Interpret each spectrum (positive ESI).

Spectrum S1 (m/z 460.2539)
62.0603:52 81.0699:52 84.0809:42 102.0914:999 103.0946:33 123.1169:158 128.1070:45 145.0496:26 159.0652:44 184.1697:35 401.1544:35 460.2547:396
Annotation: Best ion formula, uncertain: C22H38NO9+. This scan alone may not settle the call. Estimated probability 0.73. RT = 199 s.
Assigned peaks: 460.2547: C22H38NO9+ precursor; 159.0652: C7H11O4+; 128.1070: C7H14NO+; 123.1169: C9H15+; 102.0914: C5H12NO+; 84.0809: C5H10N+; 81.0699: C6H9+; 62.0603: C2H8NO+
Ranked candidates for C22H37NO9 [M+H]+: COC(=O)CCC(=O)OCCOC(=O)CCC(=O)OCCN1C(C)(C)CC(O)CC1(C)C (in silico) 11%; other 89%

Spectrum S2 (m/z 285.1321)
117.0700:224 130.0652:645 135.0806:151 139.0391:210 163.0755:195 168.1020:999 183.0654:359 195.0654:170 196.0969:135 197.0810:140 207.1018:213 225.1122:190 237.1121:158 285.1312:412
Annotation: Best ion formula, uncertain: C14H21O6+. This scan alone may not settle the call. Estimated probability 0.62. RT = 196 s.
Assigned peaks: 285.1312: C14H21O6+ precursor; 237.1121: C13H17O4+ (loss of CH4O2); 225.1122: C12H17O4+ (loss of C2H4O2); 207.1018: C12H15O3+ (loss of C2H6O3); 197.0810: C10H13O4+ (loss of C4H8O2); 195.0654: C10H11O4+ (loss of C4H10O2); 183.0654: C9H11O4+ (loss of C5H10O2); 163.0755: C10H11O2+ (loss of C4H10O4); 139.0391: C7H7O3+ (loss of C7H14O3); 135.0806: C9H11O+ (loss of C5H10O5); 117.0700: C9H9+ (loss of C5H12O6)

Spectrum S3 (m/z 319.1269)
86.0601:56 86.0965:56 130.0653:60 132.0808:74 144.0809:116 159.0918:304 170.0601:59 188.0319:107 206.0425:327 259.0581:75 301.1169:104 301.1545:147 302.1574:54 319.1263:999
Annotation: Ion C14H20N2NaO5+, likely [M+Na]+ of C14H20N2O5; structure open. This scan alone may not settle the call. Estimated probability 0.72. RT = 193 s.
Assigned peaks: 319.1263: C14H20N2NaO5+ precursor; 301.1169: C14H18N2NaO4+ (loss of H2O); 259.0581: C12H12NaO5+ (loss of C2H8N2); 206.0425: C8H9NNaO4+ (loss of C6H11NO); 188.0319: C8H7NNaO3+ (loss of C6H13NO2); 170.0601: C11H8NO+ (loss of C3H12NNaO4); 159.0918: C10H11N2+ (loss of C4H9NaO5); 144.0809: C10H10N+ (loss of C4H10NNaO5); 132.0808: C9H10N+ (loss of C5H10NNaO5); 130.0653: C9H8N+ (loss of C5H12NNaO5); 86.0965: C5H12N+; 86.0601: C4H8NO+

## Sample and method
Organism: Alternaria
Acquired on: Q Exactive
Time: 3 weeks
Material: fungal culture extract
Extract: ethyl acetate
Method: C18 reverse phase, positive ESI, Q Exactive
Data set: Chemical and Genetic Fungal Diversity
